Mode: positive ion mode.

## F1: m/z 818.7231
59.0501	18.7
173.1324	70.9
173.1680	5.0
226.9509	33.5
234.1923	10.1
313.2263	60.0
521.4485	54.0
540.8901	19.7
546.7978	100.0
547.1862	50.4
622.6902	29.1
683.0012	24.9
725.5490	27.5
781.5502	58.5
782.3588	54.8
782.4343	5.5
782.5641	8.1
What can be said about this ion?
Tentative composition C51H96NO6+.

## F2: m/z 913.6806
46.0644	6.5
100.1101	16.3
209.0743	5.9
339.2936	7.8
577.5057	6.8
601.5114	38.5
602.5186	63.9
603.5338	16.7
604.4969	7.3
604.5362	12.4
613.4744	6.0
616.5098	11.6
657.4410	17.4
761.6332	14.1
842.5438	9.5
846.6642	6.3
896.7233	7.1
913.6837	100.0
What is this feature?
By mass alone: 46.0644 C2H8N+. No confident formula. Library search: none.

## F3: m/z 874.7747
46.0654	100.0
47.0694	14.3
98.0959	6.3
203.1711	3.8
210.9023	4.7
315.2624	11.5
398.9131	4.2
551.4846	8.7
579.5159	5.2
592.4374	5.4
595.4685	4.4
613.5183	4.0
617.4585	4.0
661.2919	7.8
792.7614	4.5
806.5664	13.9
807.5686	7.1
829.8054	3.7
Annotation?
By mass alone: 98.0959 C6H12N+, 46.0654 C2H8N+. No confident formula. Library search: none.

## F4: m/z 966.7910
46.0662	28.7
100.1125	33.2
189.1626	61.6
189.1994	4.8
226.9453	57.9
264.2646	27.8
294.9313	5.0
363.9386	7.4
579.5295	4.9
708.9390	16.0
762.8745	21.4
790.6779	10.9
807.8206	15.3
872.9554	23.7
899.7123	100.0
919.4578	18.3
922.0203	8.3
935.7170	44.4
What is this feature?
By mass alone: 100.1125 C6H14N+, 46.0662 C2H8N+. No confident formula. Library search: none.

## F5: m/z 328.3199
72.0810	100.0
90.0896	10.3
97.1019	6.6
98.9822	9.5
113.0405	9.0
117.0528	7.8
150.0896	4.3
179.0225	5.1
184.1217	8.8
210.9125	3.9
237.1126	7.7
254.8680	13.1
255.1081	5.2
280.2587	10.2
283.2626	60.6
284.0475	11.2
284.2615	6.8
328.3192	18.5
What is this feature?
Ion C20H42NO2+, likely [M+H]+ of C20H41NO2; structure open. This scan alone may not settle the call.
Annotated peaks: 328.3192 precursor | 283.2626 C18H35O2+ | 97.1019 C7H13+ | 72.0810 C4H10N+
Chance of each structure for C20H41NO2 [M+H]+: 2-(dimethylamino)ethyl hexadecanoate, CCCCCCCCCCCCCCCC(=O)OCCN(C)C, p=0.13 | 1-(dimethylamino)ethyl hexadecanoate, CCCCCCCCCCCCCCCC(=O)OC(C)N(C)C, p=0.08 | not listed, p=0.79

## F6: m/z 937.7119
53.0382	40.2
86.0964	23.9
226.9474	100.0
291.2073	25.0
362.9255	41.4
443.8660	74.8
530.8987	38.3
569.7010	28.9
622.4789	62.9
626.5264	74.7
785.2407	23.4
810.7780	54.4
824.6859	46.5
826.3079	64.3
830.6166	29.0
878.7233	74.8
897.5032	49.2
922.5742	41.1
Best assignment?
By mass alone: 86.0964 C5H12N+, 53.0382 C4H5+. No confident formula. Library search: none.

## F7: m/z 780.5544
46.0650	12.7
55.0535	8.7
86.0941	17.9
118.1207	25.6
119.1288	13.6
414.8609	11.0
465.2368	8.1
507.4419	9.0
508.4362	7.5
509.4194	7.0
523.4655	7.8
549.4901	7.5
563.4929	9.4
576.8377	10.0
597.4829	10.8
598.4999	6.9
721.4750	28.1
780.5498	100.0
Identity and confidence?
Tentative composition C42H80NNaO8P+.
Annotated peaks: 780.5498 precursor | 721.4750 C39H71NaO8P+ | 549.4901 C35H65O4+ | 507.4419 C32H59O4+ | 465.2368 C23H39NaO6P+ | 55.0535 C4H7+ | 46.0650 C2H8N+

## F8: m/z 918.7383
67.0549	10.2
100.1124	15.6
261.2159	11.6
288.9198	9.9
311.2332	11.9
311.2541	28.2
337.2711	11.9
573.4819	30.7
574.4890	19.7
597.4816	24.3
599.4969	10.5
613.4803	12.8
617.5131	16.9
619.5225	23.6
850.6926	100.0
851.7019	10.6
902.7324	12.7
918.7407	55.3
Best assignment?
By mass alone: 100.1124 C6H14N+, 67.0549 C5H7+. No confident formula. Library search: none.

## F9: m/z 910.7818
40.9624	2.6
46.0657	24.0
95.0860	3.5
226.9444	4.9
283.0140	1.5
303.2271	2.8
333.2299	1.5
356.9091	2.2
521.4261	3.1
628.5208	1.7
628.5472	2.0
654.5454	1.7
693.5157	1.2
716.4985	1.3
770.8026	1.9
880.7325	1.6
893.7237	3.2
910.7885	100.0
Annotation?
By mass alone: 95.0860 C7H11+, 46.0657 C2H8N+. No confident formula. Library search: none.

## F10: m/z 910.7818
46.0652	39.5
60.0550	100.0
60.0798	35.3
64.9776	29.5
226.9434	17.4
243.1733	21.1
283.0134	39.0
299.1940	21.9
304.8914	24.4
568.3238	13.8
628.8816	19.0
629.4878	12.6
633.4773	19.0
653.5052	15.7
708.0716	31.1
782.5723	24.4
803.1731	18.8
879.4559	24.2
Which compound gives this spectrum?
By mass alone: 60.0798 C3H10N+, 46.0652 C2H8N+. No confident formula. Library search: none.

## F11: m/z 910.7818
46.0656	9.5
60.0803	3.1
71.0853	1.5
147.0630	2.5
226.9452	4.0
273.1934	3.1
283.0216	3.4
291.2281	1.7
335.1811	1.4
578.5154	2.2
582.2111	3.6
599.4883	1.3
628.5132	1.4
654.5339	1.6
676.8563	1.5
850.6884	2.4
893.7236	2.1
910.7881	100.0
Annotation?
By mass alone: 71.0853 C5H11+, 60.0803 C3H10N+, 46.0656 C2H8N+. No confident formula. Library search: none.

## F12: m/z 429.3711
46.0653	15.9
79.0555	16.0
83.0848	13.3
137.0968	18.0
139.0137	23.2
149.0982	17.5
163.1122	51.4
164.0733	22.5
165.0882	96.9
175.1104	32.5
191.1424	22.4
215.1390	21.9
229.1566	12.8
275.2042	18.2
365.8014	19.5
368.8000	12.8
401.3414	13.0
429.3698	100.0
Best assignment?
Tentative composition C29H49O2+.

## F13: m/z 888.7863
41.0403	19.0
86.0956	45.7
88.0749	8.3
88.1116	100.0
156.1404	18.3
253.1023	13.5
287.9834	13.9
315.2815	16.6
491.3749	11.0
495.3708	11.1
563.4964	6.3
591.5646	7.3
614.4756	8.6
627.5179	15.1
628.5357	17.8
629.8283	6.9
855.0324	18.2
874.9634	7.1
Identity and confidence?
By mass alone: 88.1116 C5H14N+, 88.0749 C4H10NO+, 86.0956 C5H12N+. No confident formula. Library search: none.

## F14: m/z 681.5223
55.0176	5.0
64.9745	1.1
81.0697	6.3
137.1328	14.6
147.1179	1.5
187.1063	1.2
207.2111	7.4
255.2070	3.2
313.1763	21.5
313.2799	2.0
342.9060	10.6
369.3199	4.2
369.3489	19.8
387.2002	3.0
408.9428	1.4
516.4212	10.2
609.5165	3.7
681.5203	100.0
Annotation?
By mass alone: 137.1328 C10H17+, 81.0697 C6H9+, 55.0176 C3H3O+. No confident formula. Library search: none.

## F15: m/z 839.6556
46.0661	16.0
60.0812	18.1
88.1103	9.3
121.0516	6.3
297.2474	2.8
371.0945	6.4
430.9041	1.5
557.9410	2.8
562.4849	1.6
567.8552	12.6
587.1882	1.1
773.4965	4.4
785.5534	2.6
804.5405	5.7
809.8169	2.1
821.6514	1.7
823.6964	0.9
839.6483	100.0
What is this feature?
By mass alone: 60.0812 C3H10N+, 46.0661 C2H8N+. No confident formula. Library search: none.

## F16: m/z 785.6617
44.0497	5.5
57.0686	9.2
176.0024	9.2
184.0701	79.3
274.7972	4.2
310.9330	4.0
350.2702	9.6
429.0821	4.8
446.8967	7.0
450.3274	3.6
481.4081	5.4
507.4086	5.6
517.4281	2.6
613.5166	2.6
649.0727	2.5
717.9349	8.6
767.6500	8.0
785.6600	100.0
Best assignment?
Precursor loses H2O to 767.6500. By mass alone: 57.0686 C4H9+, 44.0497 C2H6N+. No confident formula. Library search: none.

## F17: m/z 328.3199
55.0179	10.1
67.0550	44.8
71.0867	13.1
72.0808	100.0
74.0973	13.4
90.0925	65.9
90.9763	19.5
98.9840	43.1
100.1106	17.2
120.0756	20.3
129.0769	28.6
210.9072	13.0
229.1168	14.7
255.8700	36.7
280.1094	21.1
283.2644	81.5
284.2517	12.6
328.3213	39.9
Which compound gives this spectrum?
Composition C20H42NO2+; not identified further.

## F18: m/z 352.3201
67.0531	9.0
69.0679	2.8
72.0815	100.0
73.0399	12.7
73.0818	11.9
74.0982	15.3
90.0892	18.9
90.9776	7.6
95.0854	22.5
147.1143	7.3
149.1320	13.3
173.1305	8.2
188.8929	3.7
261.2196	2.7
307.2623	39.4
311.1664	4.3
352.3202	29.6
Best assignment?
Tentative composition C22H42NO2+. This spectrum alone may not be enough to confirm it.
Annotated peaks: 352.3202 precursor | 307.2623 C20H35O2+ | 149.1320 C11H17+ | 95.0854 C7H11+ | 72.0815 C4H10N+ | 67.0531 C5H7+
Chance of each structure for C22H41NO2 [M+H]+: 2-(dimethylamino)ethyl (9Z,12Z)-octadeca-9,12-dienoate, CCCCCC=CCC=CCCCCCCCC(=O)OCCN(C)C, p=0.27 | not listed, p=0.73

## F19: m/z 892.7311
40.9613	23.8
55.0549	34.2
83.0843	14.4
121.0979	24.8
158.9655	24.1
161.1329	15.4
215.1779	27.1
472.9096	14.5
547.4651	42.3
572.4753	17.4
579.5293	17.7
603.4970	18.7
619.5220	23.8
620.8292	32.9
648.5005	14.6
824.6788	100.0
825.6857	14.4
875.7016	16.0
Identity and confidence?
Precursor loses NH3 to 875.7016. By mass alone: 161.1329 C12H17+, 83.0843 C6H11+, 55.0549 C4H7+. No confident formula. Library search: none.

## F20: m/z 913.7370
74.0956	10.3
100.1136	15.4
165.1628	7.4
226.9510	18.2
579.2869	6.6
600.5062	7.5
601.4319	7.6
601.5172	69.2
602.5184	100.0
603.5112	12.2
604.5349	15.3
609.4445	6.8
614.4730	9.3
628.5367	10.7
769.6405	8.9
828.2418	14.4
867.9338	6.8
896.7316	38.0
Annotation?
Tentative composition C52H102N2O8P+.
Annotated peaks: 896.7316 C52H101N2O7P+• | 614.4730 C31H69NO8P+ | 601.4319 C32H62N2O6P+ | 165.1628 C12H21+ | 74.0956 C4H12N+

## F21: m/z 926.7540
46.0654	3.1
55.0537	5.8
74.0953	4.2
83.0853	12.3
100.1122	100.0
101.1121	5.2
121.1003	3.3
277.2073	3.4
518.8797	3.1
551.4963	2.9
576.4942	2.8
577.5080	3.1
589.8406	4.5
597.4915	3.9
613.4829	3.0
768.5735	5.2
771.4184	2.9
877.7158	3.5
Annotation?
By mass alone: 100.1122 C6H14N+, 83.0853 C6H11+, 55.0537 C4H7+. No confident formula. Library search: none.

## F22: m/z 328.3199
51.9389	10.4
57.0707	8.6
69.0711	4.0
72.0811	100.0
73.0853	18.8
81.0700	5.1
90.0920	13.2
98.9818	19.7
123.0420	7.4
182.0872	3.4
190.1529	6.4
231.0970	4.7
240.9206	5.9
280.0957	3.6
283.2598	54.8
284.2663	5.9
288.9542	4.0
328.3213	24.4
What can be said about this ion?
Tentative composition C20H42NO2+. This spectrum alone may not be enough to confirm it.
Annotated peaks: 328.3213 precursor | 90.0920 C4H12NO+ | 81.0700 C6H9+ | 72.0811 C4H10N+ | 57.0707 C4H9+
Chance of each structure for C20H41NO2 [M+H]+: 1-(dimethylamino)ethyl hexadecanoate, CCCCCCCCCCCCCCCC(=O)OC(C)N(C)C, p=0.08 | 2-(dimethylamino)ethyl hexadecanoate, CCCCCCCCCCCCCCCC(=O)OCCN(C)C, p=0.06 | not listed, p=0.86

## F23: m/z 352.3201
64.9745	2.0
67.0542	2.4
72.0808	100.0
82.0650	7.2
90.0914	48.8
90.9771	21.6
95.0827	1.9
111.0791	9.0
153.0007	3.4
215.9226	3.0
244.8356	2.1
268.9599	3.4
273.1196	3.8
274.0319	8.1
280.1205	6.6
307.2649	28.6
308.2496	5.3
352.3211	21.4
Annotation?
Tentatively 2-(dimethylamino)ethyl (9Z,12Z)-octadeca-9,12-dienoate, CCCCCC=CCC=CCCCCCCCC(=O)OCCN(C)C or a related isomer (C22H41NO2, [M+H]+). Class: Fatty Acyls.
Annotated peaks: 352.3211 precursor | 307.2649 C20H35O2+ | 111.0791 C7H11O+ | 90.0914 C4H12NO+ | 82.0650 C5H8N+ | 72.0808 C4H10N+
Chance of each structure for C22H41NO2 [M+H]+: 2-(dimethylamino)ethyl (9Z,12Z)-octadeca-9,12-dienoate, CCCCCC=CCC=CCCCCCCCC(=O)OCCN(C)C, p=0.52 | CCCCCC=CCC=CCCCCCCCC(=O)OC(C)N(C)C (in silico), p=0.03 | not listed, p=0.45

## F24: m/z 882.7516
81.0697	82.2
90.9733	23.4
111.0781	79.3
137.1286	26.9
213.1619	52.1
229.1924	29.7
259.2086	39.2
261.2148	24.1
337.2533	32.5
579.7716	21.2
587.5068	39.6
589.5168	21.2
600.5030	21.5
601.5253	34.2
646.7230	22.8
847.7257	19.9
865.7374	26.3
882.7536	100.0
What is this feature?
Tentative composition C56H100NO6+.

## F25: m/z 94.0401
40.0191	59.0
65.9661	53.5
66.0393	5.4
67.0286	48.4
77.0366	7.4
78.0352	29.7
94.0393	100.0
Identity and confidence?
Ion C4H4N3+, likely [M+H]+ of C4H3N3; structure open.
Annotated peaks: 94.0393 precursor | 67.0286 C3H3N2+ | 40.0191 C2H2N+
Chance of each structure for C4H3N3 [M+H]+: 2-(aminomethylidene)propanedinitrile, N#CC(C#N)=CN, p=0.08 | 1H-imidazole-5-carbonitrile, N#Cc1cnc[nH]1, p=0.06 | not listed, p=0.86

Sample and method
Source: Homo sapiens
Acquired on: 6545 Q-TOF LC/MS
Study: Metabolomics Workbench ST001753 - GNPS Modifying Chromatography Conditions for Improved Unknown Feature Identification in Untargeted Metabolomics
Keywords: GNPS
